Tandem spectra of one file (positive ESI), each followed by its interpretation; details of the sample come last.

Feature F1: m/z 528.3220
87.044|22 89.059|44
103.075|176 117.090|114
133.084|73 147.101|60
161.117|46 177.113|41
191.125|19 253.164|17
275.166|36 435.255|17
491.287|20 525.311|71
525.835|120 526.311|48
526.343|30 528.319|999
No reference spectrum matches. Formula: undetermined. Small ions: 89.059 C4H9O2+, 87.044 C4H7O2+. It comes off at 4.9 min.

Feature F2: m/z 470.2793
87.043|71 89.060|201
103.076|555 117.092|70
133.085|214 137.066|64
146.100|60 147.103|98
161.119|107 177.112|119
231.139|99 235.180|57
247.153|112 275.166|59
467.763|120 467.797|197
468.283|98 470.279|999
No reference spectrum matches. Formula: undetermined. Small ions: 89.060 C4H9O2+, 87.043 C4H7O2+. It comes off at 4.5 min.

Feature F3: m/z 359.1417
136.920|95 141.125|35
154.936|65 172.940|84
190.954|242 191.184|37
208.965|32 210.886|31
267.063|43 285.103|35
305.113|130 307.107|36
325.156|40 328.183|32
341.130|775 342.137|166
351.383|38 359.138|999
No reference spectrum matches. Formula: undetermined. Losses from the precursor: H2O to 341.130, 3 H2O to 305.113. It comes off at 5.4 min.

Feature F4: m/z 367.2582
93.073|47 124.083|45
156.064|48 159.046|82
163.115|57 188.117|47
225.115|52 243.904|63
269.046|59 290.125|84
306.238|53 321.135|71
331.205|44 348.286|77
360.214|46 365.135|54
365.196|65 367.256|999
Tentative composition C18H36N2NaO4+. Another ion of the same compound would help confirm this. It comes off at 4.6 min.

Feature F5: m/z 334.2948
92.059|23 95.086|31(C7H11+)
121.100|45(C9H13+) 137.060|23
221.756|21 233.230|22
251.233|30 263.071|24
276.129|22 280.264|54(C18H34NO+ loss of 3 H2O)
298.275|73(C18H36NO2+ loss of 2 H2O) 299.275|34
312.675|31 315.189|27
316.284|292(C18H38NO3+ loss of H2O) 317.290|54
317.314|29 334.296|999(precursor)
Tentative composition C18H40NO4+. (p = 0.61). It comes off at 4.8 min.

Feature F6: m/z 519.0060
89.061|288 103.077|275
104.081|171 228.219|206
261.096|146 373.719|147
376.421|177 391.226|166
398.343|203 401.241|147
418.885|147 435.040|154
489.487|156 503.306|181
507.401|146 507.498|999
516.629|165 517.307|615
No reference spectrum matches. Formula: undetermined. Small ions: 104.081 C3H10N3O+, 89.061 C4H9O2+. It comes off at 4.8 min.

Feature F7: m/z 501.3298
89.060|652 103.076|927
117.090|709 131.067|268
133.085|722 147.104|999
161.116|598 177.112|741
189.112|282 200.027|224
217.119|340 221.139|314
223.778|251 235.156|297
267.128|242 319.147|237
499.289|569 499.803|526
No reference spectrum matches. Formula: undetermined. Small ions: 89.060 C4H9O2+. It comes off at 4.5 min.

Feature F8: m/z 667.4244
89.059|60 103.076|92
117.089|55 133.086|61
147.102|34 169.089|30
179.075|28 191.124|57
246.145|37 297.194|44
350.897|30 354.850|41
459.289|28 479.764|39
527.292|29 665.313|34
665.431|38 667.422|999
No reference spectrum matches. Formula: undetermined. Small ions: 89.059 C4H9O2+. It comes off at 4.6 min.

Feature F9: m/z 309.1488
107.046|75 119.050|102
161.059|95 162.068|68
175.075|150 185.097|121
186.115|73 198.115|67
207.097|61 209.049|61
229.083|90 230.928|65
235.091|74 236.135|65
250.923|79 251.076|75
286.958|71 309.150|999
Tentative composition C20H21O3+. It comes off at 4.8 min.

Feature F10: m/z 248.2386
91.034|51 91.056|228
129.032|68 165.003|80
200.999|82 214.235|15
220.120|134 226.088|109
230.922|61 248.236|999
The ion is C17H30N+. This scan alone may not settle the call. It comes off at 4.4 min.

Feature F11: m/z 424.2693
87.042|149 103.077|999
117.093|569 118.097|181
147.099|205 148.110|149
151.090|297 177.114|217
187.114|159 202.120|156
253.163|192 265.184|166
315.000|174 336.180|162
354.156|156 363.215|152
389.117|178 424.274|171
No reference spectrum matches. Formula: undetermined. Small ions: 103.077 C5H11O2+. It comes off at 4.4 min.

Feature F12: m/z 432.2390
103.075|490(C5H11O2+) 107.082|170
119.088|851(C9H11+) 135.081|289(C9H11O+)
177.118|357 191.147|193
213.142|168 224.121|185
231.094|188 233.079|260(C13H13O4+)
254.256|190 277.096|220
277.126|225 281.142|289
298.274|315 368.883|185
415.208|999(C24H31O6+ loss of NH3) 416.210|290
Tentative composition C24H34NO6+. (p = 0.59). It comes off at 5.2 min.

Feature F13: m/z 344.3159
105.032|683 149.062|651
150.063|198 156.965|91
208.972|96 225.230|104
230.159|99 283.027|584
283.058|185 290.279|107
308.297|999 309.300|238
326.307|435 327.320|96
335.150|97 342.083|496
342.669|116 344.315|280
The ion is C20H42NO3+. This scan alone may not settle the call. Much of the strong signal is not assigned to this ion. It comes off at 5.4 min.

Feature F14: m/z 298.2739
99.079|80(C6H11O+) 136.120|144
151.127|78 194.918|79
199.143|116 235.240|92(C17H31+ loss of CH5NO2)
239.250|79 248.235|75(C17H30N+ loss of CH6O2)
260.239|80 263.253|89
264.266|97 277.894|76
278.250|86 279.235|110
280.203|90 280.262|999(C18H34NO+ loss of H2O)
281.270|224 298.277|394(precursor)
C18H36NO2+; most likely C18H35NO2 as [M+H]+. No structure assigned. (p = 0.87). It comes off at 4.8 min.

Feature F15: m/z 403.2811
226.216|999(C14H28NO+) 227.217|164
270.242|120(C16H32NO2+) 271.242|53
284.222|100(C16H30NO3+) 285.229|36
403.284|34(precursor)
Tentative composition C20H39N2O6+. Likely class: Carboxylic acids and derivatives. (p = 0.67). It comes off at 4.5 min.
Possible structures for C20H38N2O6 [M+H]+ (probability): CCCCCCCCCCCC(=O)N(CCO)CCN(CC(=O)O)CC(=O)O, p=0.28 | CCCCCCCCCCCC(=O)NCCN(CCOCC(=O)O)CC(=O)O, p=0.10 | something else, p=0.62

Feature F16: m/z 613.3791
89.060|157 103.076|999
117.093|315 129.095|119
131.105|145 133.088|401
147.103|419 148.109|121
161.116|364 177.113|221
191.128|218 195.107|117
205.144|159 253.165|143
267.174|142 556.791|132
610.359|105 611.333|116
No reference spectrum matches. Formula: undetermined. Small ions: 117.093 C6H13O2+, 89.060 C4H9O2+. It comes off at 4.6 min.

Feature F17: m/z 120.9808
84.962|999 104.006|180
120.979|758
Likely inorganic or metal-containing ion. This scan alone may not settle the call. (p = 0.76). It comes off at 5.0 min.

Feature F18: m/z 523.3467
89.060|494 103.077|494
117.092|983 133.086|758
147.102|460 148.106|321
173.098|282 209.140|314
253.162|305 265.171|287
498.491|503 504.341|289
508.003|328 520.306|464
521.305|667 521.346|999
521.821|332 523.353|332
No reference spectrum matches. Formula: undetermined. Small ions: 103.077 C5H11O2+, 89.060 C4H9O2+. It comes off at 4.5 min.

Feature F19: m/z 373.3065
99.078|35 160.091|34
163.111|40(C11H15O+) 184.093|45
236.094|31 254.247|999(C16H32NO+)
255.253|180 279.254|31
281.837|54 294.876|37
353.259|46 371.184|56
373.308|593(precursor)
Tentatively CCCCCCCCCCCCCC(=O)NCCN(CCO)CC(=O)O or a related isomer (C20H40N2O4, [M+H]+). (p = 0.56). It comes off at 5.2 min.
Possible structures for C20H40N2O4 [M+H]+ (probability): CCCCCCCCCCCCCC(=O)NCCN(CCO)CC(=O)O, p=0.56 | something else, p=0.44

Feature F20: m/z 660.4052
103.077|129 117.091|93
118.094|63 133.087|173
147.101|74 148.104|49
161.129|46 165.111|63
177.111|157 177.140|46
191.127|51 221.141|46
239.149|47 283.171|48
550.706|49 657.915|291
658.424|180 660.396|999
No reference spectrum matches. Formula: undetermined. It comes off at 4.9 min.

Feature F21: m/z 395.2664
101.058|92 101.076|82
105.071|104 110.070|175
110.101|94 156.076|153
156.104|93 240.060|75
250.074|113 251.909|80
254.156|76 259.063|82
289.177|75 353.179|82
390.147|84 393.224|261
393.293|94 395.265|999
Tentative composition C20H35N4O4+. This scan alone may not settle the call. It comes off at 4.4 min.

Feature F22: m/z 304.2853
83.053|25 123.080|17(C8H11O+)
158.076|19 197.083|18
207.100|22 207.228|22
219.081|20 227.232|22
238.255|19(C16H32N+ loss of CH6O3) 244.119|20
247.030|22 256.264|23(C16H34NO+ loss of CH4O2)
268.265|108(C17H34NO+ loss of 2 H2O) 269.267|43
282.988|17 286.273|196(C17H36NO2+ loss of H2O)
287.286|34 304.285|999(precursor)
C17H38NO3+; most likely C17H37NO3 as [M+H]+. No structure assigned. (p = 0.76). It comes off at 5.0 min.

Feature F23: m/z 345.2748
226.217|999(C14H28NO+) 227.220|110
345.275|511(precursor)
Likely CCCCCCCCCCCC(=O)NCCN(CCO)CC(=O)O or a close isomer (C18H36N2O4, [M+H]+). Likely class: Carboxylic acids and derivatives. (p = 0.70). It comes off at 4.5 min.
Possible structures for C18H36N2O4 [M+H]+ (probability): CCCCCCCCCCCC(=O)NCCN(CCO)CC(=O)O, p=0.70 | something else, p=0.30

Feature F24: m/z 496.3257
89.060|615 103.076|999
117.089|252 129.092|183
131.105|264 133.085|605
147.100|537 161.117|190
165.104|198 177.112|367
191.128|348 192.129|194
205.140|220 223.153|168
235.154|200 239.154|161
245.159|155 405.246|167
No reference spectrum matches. Formula: undetermined. Small ions: 89.060 C4H9O2+. It comes off at 5.4 min.

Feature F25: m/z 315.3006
133.058|33 133.099|36
149.063|37 183.179|101
212.198|138 240.199|344
241.198|111 254.248|999(C16H32NO+ loss of C2H7NO)
255.254|154 256.249|41
271.091|31 277.952|41
293.112|31 298.276|66(C18H36NO2+ loss of NH3)
299.279|74 305.147|31
315.302|904(precursor)
C18H39N2O2+; most likely C18H38N2O2 as [M+H]+. No structure assigned. (p = 0.70). It comes off at 5.1 min.
Possible structures for C18H38N2O2 [M+H]+ (probability): N-[2-(2-hydroxyethylamino)ethyl]tetradecanamide, CCCCCCCCCCCCCC(=O)NCCNCCO, p=0.21 | something else, p=0.79

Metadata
Species: Homo sapiens
MS platform: maXis
Method: C18 reverse phase, ESI positive, maXis
Material: facial skin swab
Extract: ethanol-water 1:1
Clinical group: healthy
Project: Shiseido skin samples
